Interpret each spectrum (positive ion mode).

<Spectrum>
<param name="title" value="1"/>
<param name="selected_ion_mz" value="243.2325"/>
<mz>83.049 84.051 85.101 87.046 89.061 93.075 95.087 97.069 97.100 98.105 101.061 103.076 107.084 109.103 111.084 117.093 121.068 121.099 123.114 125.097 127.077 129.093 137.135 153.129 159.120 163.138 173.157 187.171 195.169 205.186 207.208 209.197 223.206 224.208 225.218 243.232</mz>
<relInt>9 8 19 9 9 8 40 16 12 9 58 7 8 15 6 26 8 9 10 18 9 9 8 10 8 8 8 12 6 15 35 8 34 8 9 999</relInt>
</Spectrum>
Tentative composition C15H31O2+. RT = 7.2 min

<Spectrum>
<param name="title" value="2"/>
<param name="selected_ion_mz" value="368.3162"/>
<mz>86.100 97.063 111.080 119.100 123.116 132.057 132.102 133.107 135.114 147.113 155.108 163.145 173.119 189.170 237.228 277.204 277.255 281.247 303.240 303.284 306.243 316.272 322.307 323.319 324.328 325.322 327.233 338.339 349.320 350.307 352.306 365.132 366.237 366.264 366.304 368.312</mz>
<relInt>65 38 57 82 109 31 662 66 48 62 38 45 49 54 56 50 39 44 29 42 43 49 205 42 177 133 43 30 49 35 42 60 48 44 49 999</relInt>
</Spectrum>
C22H42NO3+; most likely C22H41NO3 as [M+H]+. No structure assigned. RT = 7.3 min.
Peak formulas, by exact mass: 368.312: C22H42NO3+ precursor; 350.307: C22H40NO2+; 324.328: C21H42NO+; 306.243: C19H32NO2+; 281.247: C18H33O2+; 132.102: C6H14NO2+; 123.116: C9H15+; 111.080: C7H11O+

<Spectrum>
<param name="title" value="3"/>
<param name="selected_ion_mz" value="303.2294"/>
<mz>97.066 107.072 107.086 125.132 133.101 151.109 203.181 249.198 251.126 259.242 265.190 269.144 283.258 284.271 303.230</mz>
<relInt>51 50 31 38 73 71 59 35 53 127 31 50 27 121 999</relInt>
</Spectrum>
Ion formula C18H32NaO2+; adduct and structure open. This ion alone may not settle the call. RT = 7.4 min

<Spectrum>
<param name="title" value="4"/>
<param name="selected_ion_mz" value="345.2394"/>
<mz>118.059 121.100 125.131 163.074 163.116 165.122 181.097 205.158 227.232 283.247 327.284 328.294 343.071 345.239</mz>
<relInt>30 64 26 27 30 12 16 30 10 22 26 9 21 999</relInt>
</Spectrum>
Ion formula C20H34NaO3+; adduct and structure open. This ion alone may not settle the call. RT = 7.3 min

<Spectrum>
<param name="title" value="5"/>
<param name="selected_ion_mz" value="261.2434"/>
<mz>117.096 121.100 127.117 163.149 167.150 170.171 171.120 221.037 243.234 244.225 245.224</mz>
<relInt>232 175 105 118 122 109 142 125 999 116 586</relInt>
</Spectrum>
Tentative composition C15H33O3+. A better scan would help confirm this. RT = 7.3 min

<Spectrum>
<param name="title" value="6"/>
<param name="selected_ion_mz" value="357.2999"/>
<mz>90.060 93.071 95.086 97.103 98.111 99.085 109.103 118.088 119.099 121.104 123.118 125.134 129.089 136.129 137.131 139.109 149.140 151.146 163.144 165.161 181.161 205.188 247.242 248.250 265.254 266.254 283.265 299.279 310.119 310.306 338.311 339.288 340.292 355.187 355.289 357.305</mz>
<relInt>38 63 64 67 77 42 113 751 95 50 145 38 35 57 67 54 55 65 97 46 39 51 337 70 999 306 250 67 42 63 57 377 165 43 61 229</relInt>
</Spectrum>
C21H41O4+; most likely C21H40O4 as [M+H]+. No structure assigned. A better scan would help confirm this. RT = 7.4 min.
Peak formulas, by exact mass: 339.288: C21H39O3+; 283.265: C18H35O2+; 265.254: C18H33O+; 247.242: C18H31+; 137.131: C10H17+; 95.086: C7H11+

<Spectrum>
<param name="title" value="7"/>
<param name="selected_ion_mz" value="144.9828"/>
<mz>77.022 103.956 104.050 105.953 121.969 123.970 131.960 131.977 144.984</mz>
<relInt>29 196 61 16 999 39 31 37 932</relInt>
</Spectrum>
Tentative composition C5H2N2NaS+. A better scan would help confirm this. Much of the strong signal is not assigned to this ion. RT = 7.4 min

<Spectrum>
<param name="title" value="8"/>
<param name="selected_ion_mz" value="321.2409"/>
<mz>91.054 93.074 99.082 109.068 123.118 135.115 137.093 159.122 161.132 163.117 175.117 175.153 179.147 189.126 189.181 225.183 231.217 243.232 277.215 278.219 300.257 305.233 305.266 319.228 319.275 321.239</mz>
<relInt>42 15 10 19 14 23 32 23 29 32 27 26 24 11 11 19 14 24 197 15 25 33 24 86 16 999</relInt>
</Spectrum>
Tentative composition C20H33O3+. RT = 7.3 min

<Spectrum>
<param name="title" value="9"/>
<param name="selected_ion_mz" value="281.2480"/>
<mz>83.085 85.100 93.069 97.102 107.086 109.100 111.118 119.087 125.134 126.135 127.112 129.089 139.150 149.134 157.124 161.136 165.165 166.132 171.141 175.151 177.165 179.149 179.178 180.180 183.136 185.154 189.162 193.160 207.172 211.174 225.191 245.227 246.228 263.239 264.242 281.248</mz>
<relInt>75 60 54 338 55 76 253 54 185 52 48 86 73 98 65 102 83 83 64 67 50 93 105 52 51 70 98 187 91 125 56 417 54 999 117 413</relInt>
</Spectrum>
Probably FA 18:2, C18H32O2, as [M+H]+. RT = 7.4 min.
Peak formulas, by exact mass: 281.248: C18H33O2+ precursor; 263.239: C18H31O+; 245.227: C18H29+; 207.172: C14H23O+; 185.154: C11H21O2+; 183.136: C11H19O2+; 179.178: C13H23+; 177.165: C13H21+; 127.112: C8H15O+; 125.134: C9H17+; 111.118: C8H15+; 109.100: C8H13+; 107.086: C8H11+; 97.102: C7H13+; 93.069: C7H9+; 85.100: C6H13+; 83.085: C6H11+

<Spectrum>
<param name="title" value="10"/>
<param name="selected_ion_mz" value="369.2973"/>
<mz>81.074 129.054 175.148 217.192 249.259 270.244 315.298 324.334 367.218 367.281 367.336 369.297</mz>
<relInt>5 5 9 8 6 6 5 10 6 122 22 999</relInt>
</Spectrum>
Tentative composition C22H41O4+. A better scan would help confirm this. RT = 7.4 min

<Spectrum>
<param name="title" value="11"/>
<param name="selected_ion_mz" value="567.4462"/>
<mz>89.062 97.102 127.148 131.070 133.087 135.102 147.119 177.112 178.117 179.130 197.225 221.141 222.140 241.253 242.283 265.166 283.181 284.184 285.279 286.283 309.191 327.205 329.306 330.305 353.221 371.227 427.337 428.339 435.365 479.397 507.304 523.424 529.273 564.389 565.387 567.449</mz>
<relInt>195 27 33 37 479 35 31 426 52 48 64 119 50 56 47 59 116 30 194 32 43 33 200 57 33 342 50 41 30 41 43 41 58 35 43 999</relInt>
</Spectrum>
C30H63O9+; most likely C30H62O9 as [M+H]+. No structure assigned. Class: Organooxygen compounds. A better scan would help confirm this. RT = 7.3 min.
Peak formulas, by exact mass: 567.449: C30H63O9+ precursor; 523.424: C28H59O8+; 479.397: C26H55O7+; 435.365: C24H51O6+; 371.227: C16H35O9+; 329.306: C20H41O3+; 309.191: C14H29O7+; 285.279: C18H37O2+; 265.166: C12H25O6+; 241.253: C16H33O+; 197.225: C14H29+; 177.112: C8H17O4+; 135.102: C6H15O3+; 133.087: C6H13O3+; 131.070: C6H11O3+; 127.148: C9H19+; 97.102: C7H13+
Possible structures for C30H62O9 [M+H]+ (probability): CCCCCCCCCCCCCCOCCOCCOCCOCCOCCOCCOCCOCCO, p=0.35; not listed, p=0.65

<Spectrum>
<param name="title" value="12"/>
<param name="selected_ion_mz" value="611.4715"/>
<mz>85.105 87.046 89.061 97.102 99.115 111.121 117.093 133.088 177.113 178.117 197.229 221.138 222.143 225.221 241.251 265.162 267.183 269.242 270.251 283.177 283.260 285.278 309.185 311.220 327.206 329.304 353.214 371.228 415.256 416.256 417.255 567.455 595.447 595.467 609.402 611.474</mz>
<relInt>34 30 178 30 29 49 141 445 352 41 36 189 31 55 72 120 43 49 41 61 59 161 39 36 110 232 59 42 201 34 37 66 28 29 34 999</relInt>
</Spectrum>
Ion formula C32H67O10+; adduct and structure open. Class: Organooxygen compounds. RT = 7.3 min.
Peak formulas, by exact mass: 611.474: C32H67O10+ precursor; 415.256: C18H39O10+; 371.228: C16H35O9+; 353.214: C16H33O8+; 329.304: C20H41O3+; 311.220: C18H31O4+; 285.278: C18H37O2+; 265.162: C12H25O6+; 241.251: C16H33O+; 225.221: C15H29O+; 221.138: C10H21O5+; 177.113: C8H17O4+; 97.102: C7H13+

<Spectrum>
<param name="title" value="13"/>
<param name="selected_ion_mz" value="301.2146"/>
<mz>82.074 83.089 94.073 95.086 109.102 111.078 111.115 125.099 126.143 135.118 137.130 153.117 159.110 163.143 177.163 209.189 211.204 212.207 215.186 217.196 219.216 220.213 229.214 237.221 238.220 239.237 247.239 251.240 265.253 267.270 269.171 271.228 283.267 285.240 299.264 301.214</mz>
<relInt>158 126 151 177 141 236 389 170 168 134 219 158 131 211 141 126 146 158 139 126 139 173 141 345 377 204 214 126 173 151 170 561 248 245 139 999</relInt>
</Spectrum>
Tentative composition C20H29O2+. A better scan would help confirm this. Much of the strong signal is not assigned to this ion. RT = 7.3 min

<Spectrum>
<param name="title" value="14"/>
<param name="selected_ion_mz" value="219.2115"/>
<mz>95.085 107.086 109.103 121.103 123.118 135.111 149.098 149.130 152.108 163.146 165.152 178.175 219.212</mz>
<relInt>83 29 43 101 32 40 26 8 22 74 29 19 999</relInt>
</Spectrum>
Tentative composition C16H27+. RT = 7.2 min

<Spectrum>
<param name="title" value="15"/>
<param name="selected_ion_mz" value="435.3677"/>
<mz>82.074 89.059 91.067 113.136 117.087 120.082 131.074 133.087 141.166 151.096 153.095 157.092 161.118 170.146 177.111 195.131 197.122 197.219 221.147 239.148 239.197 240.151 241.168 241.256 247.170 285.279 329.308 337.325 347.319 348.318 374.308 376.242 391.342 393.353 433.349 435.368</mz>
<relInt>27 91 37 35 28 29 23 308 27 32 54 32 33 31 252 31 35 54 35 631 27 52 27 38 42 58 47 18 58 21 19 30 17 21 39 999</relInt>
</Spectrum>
C24H51O6+; most likely C24H50O6 as [M+H]+. No structure assigned. Class: Organooxygen compounds. RT = 7.4 min.
Peak formulas, by exact mass: 435.368: C24H51O6+ precursor; 285.279: C18H37O2+; 239.148: C10H23O6+; 161.118: C8H17O3+; 151.096: C6H15O4+
Possible structures for C24H50O6 [M+H]+ (probability): CCCCCCCCCCCCCCOCCOCCOCCOCCOCCO, p=0.38; not listed, p=0.62

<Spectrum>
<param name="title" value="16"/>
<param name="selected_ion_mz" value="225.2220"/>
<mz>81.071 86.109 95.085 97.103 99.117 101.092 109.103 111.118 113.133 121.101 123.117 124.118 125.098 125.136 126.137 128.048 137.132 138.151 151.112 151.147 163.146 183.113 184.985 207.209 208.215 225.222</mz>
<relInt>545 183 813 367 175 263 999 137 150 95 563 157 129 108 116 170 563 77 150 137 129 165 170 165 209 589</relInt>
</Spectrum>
C15H29O+; most likely C15H28O as [M+H]+. No structure assigned. RT = 7.3 min.
Peak formulas, by exact mass: 225.222: C15H29O+ precursor; 207.209: C15H27+; 151.147: C11H19+; 137.132: C10H17+; 123.117: C9H15+; 121.101: C9H13+; 113.133: C8H17+; 99.117: C7H15+; 95.085: C7H11+; 81.071: C6H9+

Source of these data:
Source: Homo sapiens
Acquired on: maXis
Preparation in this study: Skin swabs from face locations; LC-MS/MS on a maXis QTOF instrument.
Sample: treatment: Colgate facial cleanser; material: facial skin swab; time: day 14, 0 hours after use
Dataset: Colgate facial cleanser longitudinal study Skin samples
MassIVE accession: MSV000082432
